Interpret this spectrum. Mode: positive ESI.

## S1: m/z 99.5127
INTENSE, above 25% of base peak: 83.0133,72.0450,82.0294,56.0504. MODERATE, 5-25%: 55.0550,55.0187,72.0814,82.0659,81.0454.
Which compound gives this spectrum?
No annotation. RT 281 s.

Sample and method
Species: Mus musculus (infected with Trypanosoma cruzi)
MS platform: Q Exactive
Sample: health: acute Chagas disease; treatment: carnitine; material: blood plasma; latitude and longitude as deposited: 35.19 N, 97.44 W; extract: methanol (100%); method: polar C18, positive mode, Q Exactive
Data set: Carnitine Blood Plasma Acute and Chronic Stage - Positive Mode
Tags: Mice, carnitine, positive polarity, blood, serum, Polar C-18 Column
